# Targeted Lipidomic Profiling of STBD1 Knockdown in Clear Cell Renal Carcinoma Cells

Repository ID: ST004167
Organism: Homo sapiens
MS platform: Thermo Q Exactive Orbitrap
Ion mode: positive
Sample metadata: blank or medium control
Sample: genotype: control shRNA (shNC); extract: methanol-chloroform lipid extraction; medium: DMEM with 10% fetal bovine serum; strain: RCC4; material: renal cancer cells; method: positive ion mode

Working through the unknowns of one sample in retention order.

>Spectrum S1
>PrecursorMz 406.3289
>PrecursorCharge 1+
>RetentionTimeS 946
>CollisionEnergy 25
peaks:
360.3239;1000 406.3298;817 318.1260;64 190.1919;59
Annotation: Tentative composition C23H45NNaO3+. A better scan would help confirm this.

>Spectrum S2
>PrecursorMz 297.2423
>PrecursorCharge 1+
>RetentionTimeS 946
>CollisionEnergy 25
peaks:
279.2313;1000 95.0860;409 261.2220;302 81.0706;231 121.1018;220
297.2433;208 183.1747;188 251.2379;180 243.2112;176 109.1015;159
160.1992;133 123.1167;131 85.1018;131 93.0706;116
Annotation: Ion formula C18H33O3+; adduct and structure open.
Peaks: 81.0706 C6H9+; 85.1018 C6H13+; 93.0706 C7H9+; 95.0860 C7H11+; 109.1015 C8H13+; 121.1018 C9H13+; 123.1167 C9H15+; 183.1747 C12H23O+; 243.2112 C18H27+ loss of 3 H2O; 251.2379 C17H31O+ loss of CH2O2; 261.2220 C18H29O+ loss of 2 H2O; 297.2433 C18H33O3+ precursor

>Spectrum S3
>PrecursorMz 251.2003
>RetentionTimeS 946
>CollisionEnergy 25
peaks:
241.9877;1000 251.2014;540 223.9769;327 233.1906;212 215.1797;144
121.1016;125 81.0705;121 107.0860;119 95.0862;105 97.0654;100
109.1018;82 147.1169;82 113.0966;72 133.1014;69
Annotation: Ion formula C16H27O2+; adduct and structure open.

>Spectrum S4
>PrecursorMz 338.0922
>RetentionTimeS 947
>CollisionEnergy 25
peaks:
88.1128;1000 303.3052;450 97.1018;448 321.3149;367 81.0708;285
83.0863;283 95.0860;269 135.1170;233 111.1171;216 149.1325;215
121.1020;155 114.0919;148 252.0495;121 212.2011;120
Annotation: Low-mass fragments fit 135.1170 C10H15+, 121.1020 C9H13+, 114.0919 C6H12NO+, 111.1171 C8H15+, 97.1018 C7H13+, 95.0860 C7H11+, 88.1128 C5H14N+, 83.0863 C6H11+, 81.0708 C6H9+. No formula scored well. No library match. The spectrum may be mixed.

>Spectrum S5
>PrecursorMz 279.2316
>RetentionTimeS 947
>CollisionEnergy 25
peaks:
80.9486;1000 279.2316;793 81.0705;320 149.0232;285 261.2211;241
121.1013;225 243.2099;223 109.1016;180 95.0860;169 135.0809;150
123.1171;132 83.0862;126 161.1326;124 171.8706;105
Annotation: Ion formula C18H31O2+; adduct and structure open.

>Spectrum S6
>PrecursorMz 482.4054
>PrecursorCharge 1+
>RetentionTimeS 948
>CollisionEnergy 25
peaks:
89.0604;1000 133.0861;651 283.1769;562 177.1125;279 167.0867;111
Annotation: Tentatively CCCCCCCCCCCCCOCCOCCOCCOCCOCCOCCO or a related isomer (C25H52O7, [M+NH4]+). Likely class: Organooxygen compounds.
Peaks: 283.1769 C12H27O7+
Chance of each structure for C25H52O7 [M+NH4]+: 32% CCCCCCCCCCCCCOCCOCCOCCOCCOCCOCCO; 68% other

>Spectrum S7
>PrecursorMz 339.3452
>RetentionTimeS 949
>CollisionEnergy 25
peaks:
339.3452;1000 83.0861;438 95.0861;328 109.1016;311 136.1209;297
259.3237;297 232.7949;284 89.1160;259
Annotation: Ion formula C22H44NO+; adduct and structure open. The selected precursor is its M+1 isotope peak.

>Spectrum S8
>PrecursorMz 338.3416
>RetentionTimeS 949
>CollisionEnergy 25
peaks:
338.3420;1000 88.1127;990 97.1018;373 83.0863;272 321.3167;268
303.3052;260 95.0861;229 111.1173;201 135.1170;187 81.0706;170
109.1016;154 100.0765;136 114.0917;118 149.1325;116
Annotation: Ion C22H44NO+, likely [M+H]+ of C22H43NO; structure open. Likely class: Fatty Acyls.
Peaks: 81.0706 C6H9+; 83.0863 C6H11+; 88.1127 C5H14N+; 95.0861 C7H11+; 97.1018 C7H13+; 100.0765 C5H10NO+; 109.1016 C8H13+; 111.1173 C8H15+; 114.0917 C6H12NO+; 135.1170 C10H15+; 149.1325 C11H17+; 303.3052 C22H39+ loss of H2O + NH3; 321.3167 C22H41O+ loss of NH3; 338.3420 C22H44NO+ precursor

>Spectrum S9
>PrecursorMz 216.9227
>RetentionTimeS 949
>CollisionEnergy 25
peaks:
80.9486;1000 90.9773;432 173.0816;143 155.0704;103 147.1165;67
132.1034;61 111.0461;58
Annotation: Reads as salt cluster ion (C2H2O4ClNa4+).

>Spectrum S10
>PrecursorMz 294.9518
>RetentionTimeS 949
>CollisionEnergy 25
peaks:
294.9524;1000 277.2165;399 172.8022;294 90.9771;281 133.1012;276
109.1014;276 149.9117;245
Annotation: Reads as inorganic or metal-containing ion. A better scan would help confirm this.

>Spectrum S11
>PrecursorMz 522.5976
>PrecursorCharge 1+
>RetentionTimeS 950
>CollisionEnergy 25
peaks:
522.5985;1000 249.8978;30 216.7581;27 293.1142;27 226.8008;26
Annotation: Tentative composition C36H76N+.

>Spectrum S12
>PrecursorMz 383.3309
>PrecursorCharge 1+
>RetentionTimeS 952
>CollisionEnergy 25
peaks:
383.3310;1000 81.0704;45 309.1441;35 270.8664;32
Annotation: Tentative composition C27H43O+.

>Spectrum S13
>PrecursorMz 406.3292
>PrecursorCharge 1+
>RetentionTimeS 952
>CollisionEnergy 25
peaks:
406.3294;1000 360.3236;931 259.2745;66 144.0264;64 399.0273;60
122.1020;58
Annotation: Tentative composition C23H45NNaO3+. A better scan would help confirm this.

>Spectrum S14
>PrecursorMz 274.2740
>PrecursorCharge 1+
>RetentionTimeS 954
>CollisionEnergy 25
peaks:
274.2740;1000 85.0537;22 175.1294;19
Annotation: Ion formula C16H36NO2+; adduct and structure open. A better scan would help confirm this.

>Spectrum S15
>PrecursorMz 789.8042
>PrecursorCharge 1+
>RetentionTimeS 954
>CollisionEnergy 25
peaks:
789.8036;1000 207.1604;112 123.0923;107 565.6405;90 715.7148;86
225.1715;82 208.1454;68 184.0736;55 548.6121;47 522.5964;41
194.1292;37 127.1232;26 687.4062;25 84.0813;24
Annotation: Low-mass fragments fit 127.1232 C7H15N2+, 123.0923 C7H11N2+, 84.0813 C5H10N+. Commonly read as 84.0813 (lysine or pipecolate immonium), though other structures fit. No formula scored well. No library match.

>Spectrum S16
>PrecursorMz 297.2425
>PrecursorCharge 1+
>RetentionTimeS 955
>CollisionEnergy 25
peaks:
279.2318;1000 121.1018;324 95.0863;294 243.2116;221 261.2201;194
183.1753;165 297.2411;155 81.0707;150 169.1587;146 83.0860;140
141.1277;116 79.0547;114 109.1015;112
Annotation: Ion formula C18H33O3+; adduct and structure open.
Peaks: 79.0547 C6H7+; 81.0707 C6H9+; 83.0860 C6H11+; 95.0863 C7H11+; 109.1015 C8H13+; 121.1018 C9H13+; 141.1277 C9H17O+; 169.1587 C11H21O+; 183.1753 C12H23O+; 243.2116 C18H27+ loss of 3 H2O; 297.2411 C18H33O3+ precursor

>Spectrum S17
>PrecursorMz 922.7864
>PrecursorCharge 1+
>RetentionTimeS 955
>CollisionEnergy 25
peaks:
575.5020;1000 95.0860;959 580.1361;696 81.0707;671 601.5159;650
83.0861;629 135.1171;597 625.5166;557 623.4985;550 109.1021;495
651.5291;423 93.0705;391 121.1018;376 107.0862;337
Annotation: Ion formula C59H104NO6+; adduct and structure open. Likely class: Glycerolipids.
Peaks: 81.0707 C6H9+; 83.0861 C6H11+; 93.0705 C7H9+; 95.0860 C7H11+; 107.0862 C8H11+; 109.1021 C8H13+; 121.1018 C9H13+; 135.1171 C10H15+

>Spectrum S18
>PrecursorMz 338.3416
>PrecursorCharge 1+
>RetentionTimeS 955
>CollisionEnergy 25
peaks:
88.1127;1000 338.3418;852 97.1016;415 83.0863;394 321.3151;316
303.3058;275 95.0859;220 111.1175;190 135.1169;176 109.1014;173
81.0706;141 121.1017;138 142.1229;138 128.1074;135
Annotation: Ion C22H44NO+, likely [M+H]+ of C22H43NO; structure open. Likely class: Fatty Acyls.
Peaks: 81.0706 C6H9+; 83.0863 C6H11+; 88.1127 C5H14N+; 95.0859 C7H11+; 97.1016 C7H13+; 109.1014 C8H13+; 111.1175 C8H15+; 121.1017 C9H13+; 128.1074 C7H14NO+; 135.1169 C10H15+; 142.1229 C8H16NO+; 303.3058 C22H39+ loss of H2O + NH3; 338.3418 C22H44NO+ precursor

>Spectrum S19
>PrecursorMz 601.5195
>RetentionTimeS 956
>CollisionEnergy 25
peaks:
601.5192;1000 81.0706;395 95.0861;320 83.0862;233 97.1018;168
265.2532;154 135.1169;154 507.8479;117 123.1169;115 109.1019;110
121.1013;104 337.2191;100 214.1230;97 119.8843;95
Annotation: Ion C39H69O4+, likely [M+H-H2O]+ of C39H70O5; structure open. Likely class: Glycerolipids.
Peaks: 81.0706 C6H9+; 83.0862 C6H11+; 95.0861 C7H11+; 97.1018 C7H13+; 109.1019 C8H13+; 121.1013 C9H13+; 123.1169 C9H15+; 135.1169 C10H15+; 265.2532 C18H33O+; 601.5192 C39H69O4+ precursor

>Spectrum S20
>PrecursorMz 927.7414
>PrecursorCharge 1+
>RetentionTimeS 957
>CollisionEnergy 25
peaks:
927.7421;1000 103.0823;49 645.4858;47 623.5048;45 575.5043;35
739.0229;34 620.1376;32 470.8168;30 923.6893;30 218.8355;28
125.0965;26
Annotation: Ion formula C59H100NaO6+; adduct and structure open. A better scan would help confirm this.

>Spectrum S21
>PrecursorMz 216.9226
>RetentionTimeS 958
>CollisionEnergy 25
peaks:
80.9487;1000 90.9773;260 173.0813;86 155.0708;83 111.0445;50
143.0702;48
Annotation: Reads as salt cluster ion (C2H2O4ClNa4+).

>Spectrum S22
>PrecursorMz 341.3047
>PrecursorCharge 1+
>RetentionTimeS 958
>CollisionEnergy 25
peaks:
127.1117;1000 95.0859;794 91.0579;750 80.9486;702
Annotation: Tentative composition C21H41O3+.
Peaks: 95.0859 C7H11+; 127.1117 C8H15O+

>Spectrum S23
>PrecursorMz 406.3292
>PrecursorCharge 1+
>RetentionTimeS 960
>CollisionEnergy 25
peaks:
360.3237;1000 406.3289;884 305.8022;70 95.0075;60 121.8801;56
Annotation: Tentative composition C23H45NNaO3+.

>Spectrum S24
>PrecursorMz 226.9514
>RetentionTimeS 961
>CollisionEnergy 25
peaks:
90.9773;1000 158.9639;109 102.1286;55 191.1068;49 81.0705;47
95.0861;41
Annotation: Reads as salt cluster ion (C3HO4F3Na3+).

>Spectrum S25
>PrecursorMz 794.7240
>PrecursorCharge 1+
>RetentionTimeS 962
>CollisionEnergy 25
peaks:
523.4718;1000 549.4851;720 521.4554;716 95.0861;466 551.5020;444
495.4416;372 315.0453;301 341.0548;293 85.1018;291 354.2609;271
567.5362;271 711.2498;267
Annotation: Ion formula C49H96NO6+; adduct and structure open.

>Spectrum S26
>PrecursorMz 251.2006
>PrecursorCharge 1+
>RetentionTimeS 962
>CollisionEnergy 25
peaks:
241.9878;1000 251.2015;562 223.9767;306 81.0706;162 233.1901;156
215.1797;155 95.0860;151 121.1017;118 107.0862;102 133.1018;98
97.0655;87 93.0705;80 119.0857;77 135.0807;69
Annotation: Ion formula C16H27O2+; adduct and structure open.

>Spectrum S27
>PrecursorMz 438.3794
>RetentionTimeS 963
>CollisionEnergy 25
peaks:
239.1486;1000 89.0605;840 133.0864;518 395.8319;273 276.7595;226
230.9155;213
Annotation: Tentative composition C23H52NO6+. A better scan would help confirm this.

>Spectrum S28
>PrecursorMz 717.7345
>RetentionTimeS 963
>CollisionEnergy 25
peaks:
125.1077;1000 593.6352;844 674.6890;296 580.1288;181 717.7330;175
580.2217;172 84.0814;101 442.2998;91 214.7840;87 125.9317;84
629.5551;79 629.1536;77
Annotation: Low-mass fragments fit 125.1077 C7H13N2+, 84.0814 C5H10N+. No formula scored well. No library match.

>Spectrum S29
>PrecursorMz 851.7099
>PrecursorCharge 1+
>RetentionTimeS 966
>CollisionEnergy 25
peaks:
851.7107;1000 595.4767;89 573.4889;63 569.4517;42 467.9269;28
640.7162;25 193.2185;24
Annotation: Ion formula C53H96NaO6+; adduct and structure open. A better scan would help confirm this.
